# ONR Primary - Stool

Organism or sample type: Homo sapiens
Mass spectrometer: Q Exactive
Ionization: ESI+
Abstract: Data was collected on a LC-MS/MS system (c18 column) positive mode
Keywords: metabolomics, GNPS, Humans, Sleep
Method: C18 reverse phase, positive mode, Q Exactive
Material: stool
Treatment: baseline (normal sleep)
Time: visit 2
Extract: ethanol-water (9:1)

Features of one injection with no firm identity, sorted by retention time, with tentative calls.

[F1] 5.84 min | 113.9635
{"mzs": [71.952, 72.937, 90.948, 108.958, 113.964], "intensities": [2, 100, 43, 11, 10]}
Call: Likely iron adduct ion: FeC2H4NO+.

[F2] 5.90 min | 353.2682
{"mzs": [67.055, 79.054, 81.070, 93.070, 95.085, 105.070, 107.085, 109.101, 121.102, 131.085, 145.101, 149.133, 159.117, 163.148, 173.132, 187.148, 243.211, 261.221], "intensities": [59, 26, 100, 36, 71, 27, 39, 28, 50, 43, 40, 35, 26, 41, 28, 29, 38, 94], "ann": ["C5H7+", "C6H7+", "C6H9+", "C7H9+", "C7H11+", "C8H9+", "C8H11+", "C8H13+", "C9H13+", "C10H11+", "C11H13+", "C11H17+", "C12H15+", "C12H19+", "C13H17+", "C14H19+", "C18H27+", "C18H29O+ loss of C3H8O3"]}
Call: A weak lead: MG 18:3, C21H36O4, [M+H]+.

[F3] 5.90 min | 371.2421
{"mzs": [55.055, 57.070, 67.054, 69.034, 79.054, 81.070, 83.086, 97.101, 107.086, 109.101, 125.096, 127.112, 135.080, 153.091, 171.102, 189.112, 227.128, 371.242], "intensities": [24, 100, 19, 4, 6, 6, 23, 81, 18, 21, 88, 50, 5, 8, 14, 60, 23, 61], "ann": ["C4H7+", "C4H9+", "C5H7+", "", "C6H7+", "C6H9+", "C6H11+", "C7H13+", "C8H11+", "C8H13+", "C8H13O+", "C8H15O+", "C9H11O+", "C9H13O2+", "C9H15O3+", "C9H17O4+", "C12H19O4+", "C20H35O6+ (precursor)"]}
Call: Tentative composition C20H35O6+.

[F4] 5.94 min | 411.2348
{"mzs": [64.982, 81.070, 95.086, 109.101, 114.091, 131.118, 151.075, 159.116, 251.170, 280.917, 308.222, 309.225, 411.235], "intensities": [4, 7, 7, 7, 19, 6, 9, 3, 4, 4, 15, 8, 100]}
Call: Ion formula C20H36NaO7+; adduct and structure open. This scan alone may not settle the call.

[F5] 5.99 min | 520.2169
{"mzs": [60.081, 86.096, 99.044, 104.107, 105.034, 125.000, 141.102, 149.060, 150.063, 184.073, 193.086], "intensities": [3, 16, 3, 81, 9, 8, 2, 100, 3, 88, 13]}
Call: By mass alone: 104.107 C5H14NO+, 86.096 C5H12N+. Possible markers: 104.107 (choline).

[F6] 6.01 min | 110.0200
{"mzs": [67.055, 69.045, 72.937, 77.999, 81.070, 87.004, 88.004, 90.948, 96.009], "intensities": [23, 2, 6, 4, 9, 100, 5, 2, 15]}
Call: Not annotated.

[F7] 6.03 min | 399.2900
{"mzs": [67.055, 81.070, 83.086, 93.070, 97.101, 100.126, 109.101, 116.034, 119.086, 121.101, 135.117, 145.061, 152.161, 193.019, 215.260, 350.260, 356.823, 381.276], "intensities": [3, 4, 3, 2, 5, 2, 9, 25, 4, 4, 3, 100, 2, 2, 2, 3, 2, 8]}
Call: By mass alone: 145.061 C5H9N2O3+, 116.034 C4H6NO3+, 109.101 C8H13+.

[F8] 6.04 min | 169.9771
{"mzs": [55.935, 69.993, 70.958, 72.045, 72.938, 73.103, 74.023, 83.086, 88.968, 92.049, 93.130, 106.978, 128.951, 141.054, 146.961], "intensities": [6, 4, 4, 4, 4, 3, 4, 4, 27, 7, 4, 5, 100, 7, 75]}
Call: Reads as inorganic or metal-containing ion.

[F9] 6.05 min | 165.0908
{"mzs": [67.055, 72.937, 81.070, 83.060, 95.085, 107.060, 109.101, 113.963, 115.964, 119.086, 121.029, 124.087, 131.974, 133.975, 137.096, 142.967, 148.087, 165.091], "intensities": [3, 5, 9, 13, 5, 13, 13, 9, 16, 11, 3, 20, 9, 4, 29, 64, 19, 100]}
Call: Likely formula C10H12O2 ([M+H]+, ion C10H13O2+).

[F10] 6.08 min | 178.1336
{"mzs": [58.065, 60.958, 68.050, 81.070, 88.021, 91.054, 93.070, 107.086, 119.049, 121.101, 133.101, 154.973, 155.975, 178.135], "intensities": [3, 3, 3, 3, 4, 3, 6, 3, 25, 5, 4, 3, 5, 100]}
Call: Tentative composition C10H16N3+. The call may need more than this one scan.

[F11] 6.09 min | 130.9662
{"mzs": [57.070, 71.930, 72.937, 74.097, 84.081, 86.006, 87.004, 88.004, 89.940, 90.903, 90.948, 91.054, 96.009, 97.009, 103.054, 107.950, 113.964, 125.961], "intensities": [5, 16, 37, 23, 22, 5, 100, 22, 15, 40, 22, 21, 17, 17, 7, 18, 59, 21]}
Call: Reads as inorganic or metal-containing ion.

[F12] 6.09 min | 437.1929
{"mzs": [55.018, 67.055, 69.070, 81.070, 93.070, 95.085, 107.898, 109.102, 119.085, 121.101, 133.101, 178.966, 189.164, 205.212, 209.964, 263.199, 437.193], "intensities": [9, 6, 38, 10, 7, 11, 5, 7, 9, 8, 8, 6, 9, 5, 6, 7, 100], "ann": ["C3H3O+", "C5H7+", "C5H9+", "C6H9+", "C7H9+", "C7H11+", "", "C8H13+", "C9H11+", "C9H13+", "C10H13+", "", "C14H21+", "", "", "", "C24H30NaO6+ (precursor)"]}
Call: Tentative composition C24H30NaO6+.

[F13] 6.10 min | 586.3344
{"mzs": [57.070, 67.054, 71.086, 86.060, 95.085, 109.101, 122.060, 140.071, 158.081, 176.092, 205.906, 220.037, 313.273, 314.280, 514.295, 515.296, 532.304, 573.240], "intensities": [6, 4, 4, 6, 4, 5, 32, 18, 52, 16, 4, 8, 100, 4, 7, 4, 4, 4], "ann": ["C4H9+", "C5H7+", "C5H11+", "C4H8NO+", "C7H11+", "C8H13+", "C7H8NO+", "C7H10NO2+", "C7H12NO3+", "C7H14NO4+", "", "C7H11NO5P+", "C19H37O3+", "", "", "", "C26H47NO8P+ loss of 3 H2O", ""]}
Call: Likely formula C26H52NO11P ([M+H]+, ion C26H53NO11P+).

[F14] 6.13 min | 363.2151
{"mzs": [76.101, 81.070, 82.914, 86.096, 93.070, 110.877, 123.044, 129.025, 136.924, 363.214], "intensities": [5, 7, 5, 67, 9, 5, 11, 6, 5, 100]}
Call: By mass alone: 123.044 C7H7O2+, 93.070 C7H9+, 86.096 C5H12N+, 81.070 C6H9+. Possible markers: 86.096 (leucine or isoleucine immonium).

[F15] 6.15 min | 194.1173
{"mzs": [58.066, 71.952, 81.070, 109.101, 111.968, 129.978, 135.044, 136.047, 148.977, 194.117], "intensities": [19, 2, 1, 2, 2, 2, 63, 1, 2, 100], "ann": ["C3H8N+", "", "", "", "", "", "C8H7O2+ loss of C3H9N", "", "", "C11H16NO2+ (precursor)"]}
Call: Likely formula C11H16NO2 ([M]+, ion C11H16NO2+).
Chance of each structure for C11H16NO2 [M]+: (4-carboxyphenyl)methyl-trimethylazanium, C[N+](C)(C)Cc1ccc(C(=O)O)cc1: 53%; (3-carboxyphenyl)methyl-trimethylazanium, C[N+](C)(C)Cc1cccc(C(=O)O)c1: 6%; none of these: 41%

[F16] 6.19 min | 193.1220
{"mzs": [58.066, 81.034, 81.070, 83.074, 91.054, 95.049, 95.085, 105.070, 111.968, 115.014, 119.085, 123.044, 133.101, 135.044, 193.122], "intensities": [12, 2, 2, 1, 1, 1, 1, 5, 1, 1, 2, 7, 2, 34, 100], "ann": ["", "C5H5O+", "C6H9+", "", "", "", "C7H11+ loss of C5H6O2", "C8H9+ loss of C4H8O2", "", "", "C9H11+ loss of C3H6O2", "C7H7O2+ loss of C5H10", "C10H13+ loss of C2H4O2", "C8H7O2+ loss of C4H10", "C12H17O2+ (precursor)"]}
Call: Likely formula C12H16O2 ([M+H]+, ion C12H17O2+).

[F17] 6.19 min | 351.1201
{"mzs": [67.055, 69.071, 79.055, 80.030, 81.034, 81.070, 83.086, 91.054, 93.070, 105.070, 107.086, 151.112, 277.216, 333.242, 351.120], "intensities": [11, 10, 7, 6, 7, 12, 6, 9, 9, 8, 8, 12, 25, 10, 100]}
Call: By mass alone: 151.112 C10H15O+, 107.086 C8H11+, 105.070 C8H9+, 93.070 C7H9+, 91.054 C7H7+, 83.086 C6H11+, 81.070 C6H9+, 81.034 C5H5O+, 79.055 C6H7+, 67.055 C5H7+. Possible markers: 91.054 (benzyl or tropylium).

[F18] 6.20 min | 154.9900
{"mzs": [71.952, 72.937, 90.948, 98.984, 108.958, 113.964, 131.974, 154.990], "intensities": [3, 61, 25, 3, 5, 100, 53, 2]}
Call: Reads as inorganic or metal-containing ion.

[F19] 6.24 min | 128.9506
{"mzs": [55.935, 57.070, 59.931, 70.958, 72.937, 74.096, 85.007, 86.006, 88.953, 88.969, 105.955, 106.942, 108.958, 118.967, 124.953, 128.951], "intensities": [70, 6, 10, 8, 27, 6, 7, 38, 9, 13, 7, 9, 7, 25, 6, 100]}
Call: Reads as inorganic or metal-containing ion.

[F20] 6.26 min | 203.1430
{"mzs": [56.086, 64.988, 111.968, 121.101, 133.101, 136.837, 147.116, 161.132, 188.120, 203.143], "intensities": [5, 5, 24, 8, 11, 7, 12, 7, 13, 100], "ann": ["", "", "", "C9H13+ loss of C5H6O", "C10H13+ loss of C4H6O", "", "C11H15+ loss of C3H4O", "C12H17+ loss of C2H2O", "C13H16O+•", "C14H19O+ (precursor)"]}
Call: Tentative composition C14H19O+.
Chance of each structure: 12-methyltrideca-2,4,6,8,10-pentaenal, CC(C)C=CC=CC=CC=CC=CC=O as [M+H]+: 17%; CC1=CC(=CC(C)C)C(=O)C(C)(O)C12CC2 as [M+H-H2O]+: 5%; 2,2-dimethylpenta-3,4-dienoxymethylbenzene, C=C=CC(C)(C)COCc1ccccc1 as [M+H]+: 4%; C=C=C(C)CCCOCc1ccccc1 as [M+H]+: 3%; none of these: 71%

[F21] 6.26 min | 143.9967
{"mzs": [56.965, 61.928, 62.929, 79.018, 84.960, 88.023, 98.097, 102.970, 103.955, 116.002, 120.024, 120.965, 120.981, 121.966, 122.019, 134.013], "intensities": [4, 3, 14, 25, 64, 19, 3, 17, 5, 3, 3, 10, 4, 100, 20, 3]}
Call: Reads as inorganic or metal-containing ion. This scan alone may not settle the call.

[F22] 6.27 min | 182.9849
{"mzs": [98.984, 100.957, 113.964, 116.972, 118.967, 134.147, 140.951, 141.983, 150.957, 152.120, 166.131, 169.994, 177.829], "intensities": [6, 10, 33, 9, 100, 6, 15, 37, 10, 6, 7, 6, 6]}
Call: Reads as inorganic or metal-containing ion.

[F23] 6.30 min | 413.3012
{"mzs": [56.035, 81.070, 88.945, 95.085, 116.034, 131.161, 145.061, 146.064, 159.117, 308.907, 395.292, 413.303], "intensities": [2, 3, 3, 3, 25, 2, 100, 2, 2, 2, 6, 12], "ann": ["", "", "", "", "C4H6NO3+", "", "C5H9N2O3+", "", "", "", "", "C22H41N2O5+ (precursor)"]}
Call: Likely formula C22H40N2O5 ([M+H]+, ion C22H41N2O5+). Likely class: Carboxylic acids and derivatives. This scan alone may not settle the call.

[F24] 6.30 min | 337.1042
{"mzs": [51.959, 67.055, 69.070, 81.070, 95.086, 109.101, 114.886, 121.101, 337.105], "intensities": [5, 9, 6, 12, 14, 10, 7, 8, 100], "ann": ["", "C5H7+", "C5H9+", "C6H9+", "C7H11+", "C8H13+", "", "C9H13+", "C18H18NaO5+ (precursor)"]}
Call: Tentative composition C18H18NaO5+.

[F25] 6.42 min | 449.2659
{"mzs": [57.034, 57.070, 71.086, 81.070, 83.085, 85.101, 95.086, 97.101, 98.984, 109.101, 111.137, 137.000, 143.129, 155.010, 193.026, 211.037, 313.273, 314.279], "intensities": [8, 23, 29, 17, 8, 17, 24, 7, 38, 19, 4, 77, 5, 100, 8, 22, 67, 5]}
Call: Ranked ion formulas (unconfirmed): C22H42O7P+ (score 0.61, explains 92%). The first would be C22H41O7P as [M+H]+. Assuming C22H42O7P+: peaks explained: 313.273 C19H37O3+, 211.037 C6H12O6P+, 193.026 C6H10O5P+, 155.010 C3H8O5P+, 137.000 C3H6O4P+, 109.101 C8H13+, 98.984 H4O4P+, 97.101 C7H13+, 95.086 C7H11+, 85.101 C6H13+, 83.085 C6H11+, 81.070 C6H9+, 71.086 C5H11+, 57.070 C4H9+, 57.034 C3H5O+.
